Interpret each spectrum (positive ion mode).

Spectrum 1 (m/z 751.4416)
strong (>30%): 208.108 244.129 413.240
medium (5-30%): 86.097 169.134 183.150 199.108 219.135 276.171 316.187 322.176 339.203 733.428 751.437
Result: Small ions: 169.134 C9H17N2O+, 86.097 C5H12N+. Often a marker: 86.097 (leucine or isoleucine immonium); isomers are possible. RT 2.5 min.

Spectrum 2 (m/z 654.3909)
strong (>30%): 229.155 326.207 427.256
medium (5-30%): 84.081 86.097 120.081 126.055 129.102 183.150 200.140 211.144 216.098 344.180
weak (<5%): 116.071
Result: Small ions: 129.102 C6H13N2O+, 126.055 C6H8NO2+, 120.081 C8H10N+, 86.097 C5H12N+, 84.081 C5H10N+. RT 2.5 min.

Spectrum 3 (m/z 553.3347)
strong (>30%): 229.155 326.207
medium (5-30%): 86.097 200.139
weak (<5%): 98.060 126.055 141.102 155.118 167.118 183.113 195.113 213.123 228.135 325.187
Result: Tentatively CCC(C)C(NC(=O)C(N)CC(N)=O)C(=O)N1CCCC1C(=O)N1CCCC1C(=O)NC(CC(C)C)C(=O)O or a related isomer (C26H44N6O7, [M+H]+). Likely class: Polypeptides. RT 2.5 min.
Structure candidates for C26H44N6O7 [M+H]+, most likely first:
- CCC(C)C(NC(=O)C(N)CC(N)=O)C(=O)N1CCCC1C(=O)N1CCCC1C(=O)NC(CC(C)C)C(=O)O, p=0.30
- CCC(C)C(NC(=O)C1CCCN1C(=O)C1CCCN1C(=O)C(NC(=O)C(N)CC(N)=O)C(C)CC)C(=O)O (in silico), p=0.10
- something else, p=0.60
Peak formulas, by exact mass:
- 86.097 = C5H12N+
- 126.055 = C6H8NO2+
- 200.139 = C9H18N3O2+
- 228.135 = C10H18N3O3+
- 229.155 = C11H21N2O3+
- 326.207 = C16H28N3O4+

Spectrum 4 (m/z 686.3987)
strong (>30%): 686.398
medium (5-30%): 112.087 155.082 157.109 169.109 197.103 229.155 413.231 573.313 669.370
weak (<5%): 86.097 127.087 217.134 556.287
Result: Tentatively CCC(C)C(NC(=O)C1CCCN1C(=O)C(Cc1ccccc1)NC(=O)C1CCCN1C(=O)CNC(=O)C(N)CCCNC(=N)N)C(=O)O or a related isomer (C33H51N9O7, [M+H]+). RT 2.5 min.
Structure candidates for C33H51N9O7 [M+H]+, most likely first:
- CCC(C)C(NC(=O)C1CCCN1C(=O)C(Cc1ccccc1)NC(=O)C1CCCN1C(=O)CNC(=O)C(N)CCCNC(=N)N)C(=O)O, p=0.68
- something else, p=0.32
Peak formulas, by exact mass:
- 86.097 = C5H12N+
- 112.087 = C5H10N3+
- 127.087 = C6H11N2O+
- 155.082 = C7H11N2O2+
- 157.109 = C6H13N4O+
- 169.109 = C7H13N4O+
- 197.103 = C8H13N4O2+
- 217.134 = C13H17N2O+
- 229.155 = C11H21N2O3+
- 413.231 = C21H29N6O3+
- 556.287 = C27H38N7O6+
- 573.313 = C27H41N8O6+
- 669.370 = C33H49N8O7+ loss of NH3
- 686.398 = C33H52N9O7+ (precursor)

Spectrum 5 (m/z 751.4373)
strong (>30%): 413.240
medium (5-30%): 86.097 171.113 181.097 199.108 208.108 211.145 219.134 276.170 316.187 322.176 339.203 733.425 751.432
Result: Precursor loses H2O to 733.425. Small ions: 171.113 C8H15N2O2+, 86.097 C5H12N+. Often a marker: 86.097 (leucine or isoleucine immonium); isomers are possible. RT 2.6 min.

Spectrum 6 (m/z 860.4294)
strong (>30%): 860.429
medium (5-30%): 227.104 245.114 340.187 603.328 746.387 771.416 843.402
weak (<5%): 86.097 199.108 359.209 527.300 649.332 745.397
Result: Ion C41H59N9NaO10+, likely [M+Na]+ of C41H59N9O10; structure open. Likely class: Peptidomimetics. A better scan would help confirm this. RT 2.6 min.
Structure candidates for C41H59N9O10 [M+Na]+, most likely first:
- CCC(C)C(NC(=O)C1CCCN1C(=O)CNC(=O)C1CCCN1C(=O)C(Cc1ccccc1)NC(=O)C1CCCN1)C(=O)N1CCCC1C(=O)NC(CC(N)=O)C(=O)O, p=0.18
- CC(C)CC(NC(=O)C1CCCN1C(=O)CNC(=O)C1CCCN1C(=O)C(Cc1ccccc1)NC(=O)C1CCCN1)C(=O)N1CCCC1C(=O)NC(CC(N)=O)C(=O)O (in silico), p=0.07
- something else, p=0.75
Peak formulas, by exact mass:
- 86.097 = C5H12N+
- 199.108 = C9H15N2O3+
- 771.416 = C39H56N8NaO7+ loss of C2H3NO3
- 843.402 = C41H56N8NaO10+ loss of NH3
- 860.429 = C41H59N9NaO10+ (precursor)

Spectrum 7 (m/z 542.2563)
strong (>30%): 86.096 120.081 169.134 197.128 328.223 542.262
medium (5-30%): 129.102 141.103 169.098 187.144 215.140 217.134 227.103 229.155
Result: Small ions: 169.134 C9H17N2O+, 169.098 C8H13N2O2+, 141.103 C7H13N2O+, 129.102 C6H13N2O+, 120.081 C8H10N+, 86.096 C5H12N+. Often a marker: 120.081 (phenylalanine immonium), 86.096 (leucine or isoleucine immonium); isomers are possible. Formula candidates: C21H40N3O13+ 0.22. RT 2.6 min.

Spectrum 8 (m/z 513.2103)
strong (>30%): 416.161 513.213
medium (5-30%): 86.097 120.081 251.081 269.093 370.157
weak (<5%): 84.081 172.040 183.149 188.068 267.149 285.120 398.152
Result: Small ions: 120.081 C8H10N+, 86.097 C5H12N+, 84.081 C5H10N+. Often a marker: 120.081 (phenylalanine immonium), 86.097 (leucine or isoleucine immonium); isomers are possible. RT 2.7 min.

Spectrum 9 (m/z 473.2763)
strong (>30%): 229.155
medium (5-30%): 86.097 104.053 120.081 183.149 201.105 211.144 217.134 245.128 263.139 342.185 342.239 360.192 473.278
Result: Ion C25H37N4O5+, likely [M+H]+ of C25H36N4O5; structure open. A better scan would help confirm this. RT 2.7 min.
Structure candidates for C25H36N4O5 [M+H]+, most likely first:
- CCC(C)C(NC(=O)C1CCCN1C(=O)C(Cc1ccccc1)NC(=O)C1CCCN1)C(=O)O (in silico), p=0.14
- something else, p=0.86
Peak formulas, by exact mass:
- 86.097 = C5H12N+
- 120.081 = C8H10N+
- 183.149 = C10H19N2O+
- 211.144 = C11H19N2O2+
- 217.134 = C13H17N2O+
- 229.155 = C11H21N2O3+
- 245.128 = C14H17N2O2+
- 263.139 = C14H19N2O3+
- 342.185 = C24H24NO+
- 342.239 = C17H32N3O4+
- 360.192 = C19H26N3O4+
- 473.278 = C25H37N4O5+ (precursor)

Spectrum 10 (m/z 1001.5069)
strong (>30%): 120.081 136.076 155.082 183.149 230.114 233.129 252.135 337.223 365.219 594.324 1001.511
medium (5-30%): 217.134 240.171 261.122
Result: Tentatively CCC(C)C(NC(=O)C1CCCN1C(=O)CNC(=O)C1CCCN1C(=O)C(Cc1ccccc1)NC(=O)C1CCCN1C(=O)C(N)Cc1ccc(O)cc1)C(=O)N1CCCC1C(=O)NC(CC(N)=O)C(=O)O or a related isomer (C50H68N10O12, [M+H]+). RT 2.8 min.
Structure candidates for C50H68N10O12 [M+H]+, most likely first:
- CCC(C)C(NC(=O)C1CCCN1C(=O)CNC(=O)C1CCCN1C(=O)C(Cc1ccccc1)NC(=O)C1CCCN1C(=O)C(N)Cc1ccc(O)cc1)C(=O)N1CCCC1C(=O)NC(CC(N)=O)C(=O)O, p=0.39
- something else, p=0.61
Peak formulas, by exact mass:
- 120.081 = C8H10N+
- 136.076 = C8H10NO+
- 155.082 = C7H11N2O2+
- 183.149 = C10H19N2O+
- 217.134 = C13H17N2O+
- 230.114 = C9H16N3O4+
- 233.129 = C13H17N2O2+
- 240.171 = C12H22N3O2+
- 252.135 = C12H18N3O3+
- 261.122 = C12H15N5O2+•
- 1001.511 = C50H69N10O12+ (precursor)

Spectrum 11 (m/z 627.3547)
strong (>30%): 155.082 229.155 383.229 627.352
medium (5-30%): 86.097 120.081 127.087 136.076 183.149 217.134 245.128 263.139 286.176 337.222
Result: Small ions: 155.082 C7H11N2O2+, 136.076 C8H10NO+, 127.087 C6H11N2O+, 120.081 C8H10N+, 86.097 C5H12N+. RT 2.8 min.

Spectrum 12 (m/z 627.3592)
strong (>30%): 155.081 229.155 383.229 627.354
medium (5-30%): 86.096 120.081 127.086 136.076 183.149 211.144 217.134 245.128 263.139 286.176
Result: Small ions: 155.081 C7H11N2O2+, 136.076 C8H10NO+, 127.086 C6H11N2O+, 120.081 C8H10N+, 86.096 C5H12N+. RT 2.9 min.

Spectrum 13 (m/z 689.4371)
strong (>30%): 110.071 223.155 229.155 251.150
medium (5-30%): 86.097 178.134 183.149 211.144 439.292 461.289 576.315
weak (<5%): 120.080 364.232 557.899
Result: Tentatively CC(C)CC(NC(=O)C1CCCN1C(=O)C(CC(C)C)NC(=O)C1CCCN1C(=O)C(CC(C)C)NC(=O)C(N)Cc1cnc[nH]1)C(=O)O or a related isomer (C34H56N8O7, [M+H]+). RT 2.9 min.
Structure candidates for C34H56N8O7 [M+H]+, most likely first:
- CC(C)CC(NC(=O)C1CCCN1C(=O)C(CC(C)C)NC(=O)C1CCCN1C(=O)C(CC(C)C)NC(=O)C(N)Cc1cnc[nH]1)C(=O)O, p=0.31
- CC(C)CC(N)C(=O)NC(Cc1cnc[nH]1)C(=O)NC(CC(C)C)C(=O)N1CCCC1C(=O)NC(CC(C)C)C(=O)N1CCCC1C(=O)O, p=0.04
- something else, p=0.65
Peak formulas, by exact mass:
- 86.097 = C5H12N+
- 110.071 = C5H8N3+
- 120.080 = C8H10N+
- 178.134 = C10H16N3+
- 183.149 = C10H19N2O+
- 211.144 = C11H19N2O2+
- 223.155 = C11H19N4O+
- 229.155 = C11H21N2O3+
- 461.289 = C27H41O6+
- 576.315 = C27H42N7O7+

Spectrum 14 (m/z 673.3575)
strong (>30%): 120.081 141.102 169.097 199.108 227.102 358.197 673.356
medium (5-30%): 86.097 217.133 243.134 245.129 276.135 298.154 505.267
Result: Small ions: 169.097 C8H13N2O2+, 141.102 C7H13N2O+, 120.081 C8H10N+, 86.097 C5H12N+. Often a marker: 120.081 (phenylalanine immonium), 86.097 (leucine or isoleucine immonium); isomers are possible. RT 2.9 min.

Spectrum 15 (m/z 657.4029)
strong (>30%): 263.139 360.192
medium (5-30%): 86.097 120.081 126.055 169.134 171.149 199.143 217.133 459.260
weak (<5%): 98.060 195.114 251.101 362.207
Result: Small ions: 171.149 C9H19N2O+, 169.134 C9H17N2O+, 126.055 C6H8NO2+, 120.081 C8H10N+, 86.097 C5H12N+. RT 2.9 min.

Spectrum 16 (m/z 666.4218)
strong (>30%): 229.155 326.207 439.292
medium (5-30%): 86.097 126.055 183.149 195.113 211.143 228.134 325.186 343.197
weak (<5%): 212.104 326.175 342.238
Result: Ion C32H56N7O8+, likely [M+H]+ of C32H55N7O8; structure open. Likely class: Polypeptides. RT 3.0 min.
Peak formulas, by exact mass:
- 86.097 = C5H12N+
- 126.055 = C6H8NO2+
- 183.149 = C10H19N2O+
- 195.113 = C10H15N2O2+
- 211.143 = C9H17N5O+•
- 228.134 = C10H18N3O3+
- 229.155 = C11H21N2O3+
- 326.175 = C20H24NO3+
- 326.207 = C16H28N3O4+
- 342.238 = C17H32N3O4+
- 343.197 = C15H27N4O5+
- 439.292 = C22H39N4O5+

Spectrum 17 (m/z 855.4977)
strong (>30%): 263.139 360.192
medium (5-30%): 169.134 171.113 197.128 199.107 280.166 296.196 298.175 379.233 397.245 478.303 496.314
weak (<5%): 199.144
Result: Tentatively CC(C)C(NC(=O)C(NC(=O)C1CCCN1C(=O)C(N)C(C)O)C(C)C)C(=O)NC(C(=O)N1CCCC1C(=O)N1CCCC1C(=O)NC(Cc1ccccc1)C(=O)O)C(C)C or a related isomer (C43H66N8O10, [M+H]+). RT 3.0 min.
Structure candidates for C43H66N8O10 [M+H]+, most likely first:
- CC(C)C(NC(=O)C(NC(=O)C1CCCN1C(=O)C(N)C(C)O)C(C)C)C(=O)NC(C(=O)N1CCCC1C(=O)N1CCCC1C(=O)NC(Cc1ccccc1)C(=O)O)C(C)C, p=0.64
- something else, p=0.36
Peak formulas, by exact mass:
- 169.134 = C9H17N2O+
- 171.113 = C8H15N2O2+
- 197.128 = C10H17N2O2+
- 199.107 = C9H15N2O3+
- 263.139 = C14H19N2O3+
- 280.166 = C14H22N3O3+
- 296.196 = C15H26N3O3+
- 379.233 = C18H35O8+
- 478.303 = C24H40N5O5+
- 496.314 = C24H42N5O6+

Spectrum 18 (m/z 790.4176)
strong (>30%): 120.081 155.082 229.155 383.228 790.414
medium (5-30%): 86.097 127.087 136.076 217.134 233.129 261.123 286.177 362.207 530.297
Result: Tentatively CCC(C)C(NC(=O)C1CCCN1C(=O)CNC(=O)C1CCCN1C(=O)C(Cc1ccccc1)NC(=O)C1CCCN1C(=O)C(N)Cc1ccc(O)cc1)C(=O)O or a related isomer (C41H55N7O9, [M+H]+). RT 3.0 min.
Structure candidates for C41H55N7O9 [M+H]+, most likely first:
- CCC(C)C(NC(=O)C1CCCN1C(=O)CNC(=O)C1CCCN1C(=O)C(Cc1ccccc1)NC(=O)C1CCCN1C(=O)C(N)Cc1ccc(O)cc1)C(=O)O, p=0.70
- something else, p=0.30
Peak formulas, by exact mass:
- 86.097 = C5H12N+
- 120.081 = C8H10N+
- 127.087 = C6H11N2O+
- 136.076 = C8H10NO+
- 155.082 = C7H11N2O2+
- 217.134 = C13H17N2O+
- 229.155 = C11H21N2O3+
- 233.129 = C13H17N2O2+
- 261.123 = C14H17N2O3+
- 530.297 = C27H40N5O6+
- 790.414 = C41H56N7O9+ (precursor)

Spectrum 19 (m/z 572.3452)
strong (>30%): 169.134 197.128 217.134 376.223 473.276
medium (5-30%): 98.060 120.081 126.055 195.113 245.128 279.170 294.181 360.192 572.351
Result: Tentatively CC(C)CC(NC(=O)C(Cc1ccccc1)NC(=O)C1CCCN1C(=O)C1CCCN1C(=O)C(N)C(C)C)C(=O)O or a related isomer (C30H45N5O6, [M+H]+). RT 3.0 min.
Structure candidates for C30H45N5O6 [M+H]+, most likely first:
- CC(C)CC(NC(=O)C(Cc1ccccc1)NC(=O)C1CCCN1C(=O)C1CCCN1C(=O)C(N)C(C)C)C(=O)O, p=0.57
- CCC(C)C(NC(=O)C(Cc1ccccc1)NC(=O)C1CCCN1C(=O)C1CCCN1C(=O)C(N)C(C)C)C(=O)O (in silico), p=0.05
- something else, p=0.38
Peak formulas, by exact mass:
- 98.060 = C5H8NO+
- 120.081 = C8H10N+
- 126.055 = C6H8NO2+
- 169.134 = C9H17N2O+
- 195.113 = C10H15N2O2+
- 197.128 = C10H17N2O2+
- 217.134 = C13H17N2O+
- 245.128 = C14H17N2O2+
- 279.170 = C15H23N2O3+
- 294.181 = C15H24N3O3+
- 360.192 = C19H26N3O4+
- 376.223 = C20H30N3O4+
- 473.276 = C25H37N4O5+ loss of C5H9NO
- 572.351 = C30H46N5O6+ (precursor)

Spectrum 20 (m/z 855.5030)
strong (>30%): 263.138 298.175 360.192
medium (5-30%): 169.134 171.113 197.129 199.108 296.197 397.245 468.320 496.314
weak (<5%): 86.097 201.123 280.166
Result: Small ions: 171.113 C8H15N2O2+, 169.134 C9H17N2O+. RT 3.0 min.

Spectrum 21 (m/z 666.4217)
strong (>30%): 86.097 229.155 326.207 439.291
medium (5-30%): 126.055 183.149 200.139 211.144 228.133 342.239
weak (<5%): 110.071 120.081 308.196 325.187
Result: Best ion formula, uncertain: C32H56N7O8+. Likely class: Polypeptides. RT 3.1 min.
Peak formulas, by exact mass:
- 86.097 = C5H12N+
- 110.071 = C5H8N3+
- 126.055 = C6H8NO2+
- 183.149 = C10H19N2O+
- 200.139 = C9H18N3O2+
- 211.144 = C11H19N2O2+
- 228.133 = C10H18N3O3+
- 229.155 = C11H21N2O3+
- 439.291 = C22H39N4O5+

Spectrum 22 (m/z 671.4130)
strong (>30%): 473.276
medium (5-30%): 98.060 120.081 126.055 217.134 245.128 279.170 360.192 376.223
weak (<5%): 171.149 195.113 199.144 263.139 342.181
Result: Tentatively CC(C)CC(NC(=O)C(Cc1ccccc1)NC(=O)C1CCCN1C(=O)C1CCCN1C(=O)C(NC(=O)C(N)C(C)C)C(C)C)C(=O)O or a related isomer (C35H54N6O7, [M+H]+). Likely class: Polypeptides. RT 3.1 min.
Structure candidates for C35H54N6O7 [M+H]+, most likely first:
- CC(C)CC(NC(=O)C(Cc1ccccc1)NC(=O)C1CCCN1C(=O)C1CCCN1C(=O)C(NC(=O)C(N)C(C)C)C(C)C)C(=O)O, p=0.56
- CCC(C)C(NC(=O)C(Cc1ccccc1)NC(=O)C1CCCN1C(=O)C1CCCN1C(=O)C(NC(=O)C(N)C(C)C)C(C)C)C(=O)O (in silico), p=0.05
- something else, p=0.39
Peak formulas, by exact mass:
- 98.060 = C5H8NO+
- 120.081 = C8H10N+
- 126.055 = C6H8NO2+
- 171.149 = C9H19N2O+
- 195.113 = C10H15N2O2+
- 217.134 = C13H17N2O+
- 245.128 = C14H17N2O2+
- 263.139 = C14H19N2O3+
- 279.170 = C15H23N2O3+
- 342.181 = C19H24N3O3+
- 360.192 = C19H26N3O4+
- 376.223 = C20H30N3O4+
- 473.276 = C25H37N4O5+

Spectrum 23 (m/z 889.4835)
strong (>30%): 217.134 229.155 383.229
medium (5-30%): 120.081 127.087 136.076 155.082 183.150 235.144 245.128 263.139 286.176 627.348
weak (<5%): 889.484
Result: Tentatively CCC(C)C(NC(=O)C1CCCN1C(=O)CNC(=O)C1CCCN1C(=O)C(Cc1ccccc1)NC(=O)C1CCCN1C(=O)C(Cc1ccc(O)cc1)NC(=O)C(N)C(C)C)C(=O)O or a related isomer (C46H64N8O10, [M+H]+). RT 3.2 min.
Structure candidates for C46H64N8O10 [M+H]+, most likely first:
- CCC(C)C(NC(=O)C1CCCN1C(=O)CNC(=O)C1CCCN1C(=O)C(Cc1ccccc1)NC(=O)C1CCCN1C(=O)C(Cc1ccc(O)cc1)NC(=O)C(N)C(C)C)C(=O)O, p=0.37
- CCC(C)C(NC(=O)C1CCCN1C(=O)CNC(=O)C1CCCN1C(=O)C(Cc1ccccc1)NC(=O)C1CCCN1C(=O)C(NC(=O)C(N)Cc1ccc(O)cc1)C(C)C)C(=O)O (in silico), p=0.03
- something else, p=0.60
Peak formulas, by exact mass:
- 120.081 = C8H10N+
- 127.087 = C6H11N2O+
- 136.076 = C8H10NO+
- 155.082 = C7H11N2O2+
- 183.150 = C10H19N2O+
- 217.134 = C13H17N2O+
- 229.155 = C11H21N2O3+
- 235.144 = C13H19N2O2+
- 245.128 = C14H17N2O2+
- 263.139 = C14H19N2O3+
- 286.176 = C13H24N3O4+
- 889.484 = C46H65N8O10+ (precursor)

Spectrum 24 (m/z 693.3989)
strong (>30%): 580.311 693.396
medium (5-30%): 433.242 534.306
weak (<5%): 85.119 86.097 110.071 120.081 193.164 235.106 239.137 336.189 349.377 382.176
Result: Small ions: 120.081 C8H10N+, 86.097 C5H12N+. RT 3.2 min.

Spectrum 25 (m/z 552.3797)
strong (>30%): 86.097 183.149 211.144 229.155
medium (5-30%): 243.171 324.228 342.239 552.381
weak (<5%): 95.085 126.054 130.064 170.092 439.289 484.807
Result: Formula candidates: C33H50N3O4+ 0.50. If C33H50N3O4+: peaks explained: 342.239 C17H32N3O4+, 324.228 C17H30N3O3+, 243.171 C12H23N2O3+, 229.155 C11H21N2O3+, 211.144 C11H19N2O2+, 183.149 C10H19N2O+, 86.097 C5H12N+. RT 3.2 min.

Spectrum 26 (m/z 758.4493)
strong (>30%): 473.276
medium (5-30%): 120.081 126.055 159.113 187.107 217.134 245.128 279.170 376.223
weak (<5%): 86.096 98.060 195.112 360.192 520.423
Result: Small ions: 159.113 C7H15N2O2+, 126.055 C6H8NO2+, 120.081 C8H10N+. Often a marker: 120.081 (phenylalanine immonium); isomers are possible. RT 3.2 min.

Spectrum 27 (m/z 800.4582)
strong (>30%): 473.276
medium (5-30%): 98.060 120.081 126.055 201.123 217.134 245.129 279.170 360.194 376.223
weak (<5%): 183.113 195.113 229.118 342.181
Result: Small ions: 126.055 C6H8NO2+, 120.081 C8H10N+, 98.060 C5H8NO+. RT 3.2 min.

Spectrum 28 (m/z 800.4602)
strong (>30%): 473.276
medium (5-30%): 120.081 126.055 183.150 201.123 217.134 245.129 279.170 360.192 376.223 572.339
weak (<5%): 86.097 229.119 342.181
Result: Small ions: 126.055 C6H8NO2+, 120.081 C8H10N+. Often a marker: 120.081 (phenylalanine immonium); isomers are possible. RT 3.3 min.

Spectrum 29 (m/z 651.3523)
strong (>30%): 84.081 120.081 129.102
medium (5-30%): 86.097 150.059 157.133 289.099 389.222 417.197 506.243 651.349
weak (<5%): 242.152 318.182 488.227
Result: Small ions: 157.133 C8H17N2O+, 129.102 C6H13N2O+, 120.081 C8H10N+, 86.097 C5H12N+, 84.081 C5H10N+. Often a marker: 120.081 (phenylalanine immonium), 86.097 (leucine or isoleucine immonium), 84.081 (lysine or pipecolate immonium); isomers are possible. RT 3.3 min.

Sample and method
Organism: Bacillus subtilis
MS platform: Q-Exactive
Data set: SystemWide MS course MZmine-GNPS tutorial Test Data
Keywords: Metabolomics, MZmine, GNPS, test data
Repository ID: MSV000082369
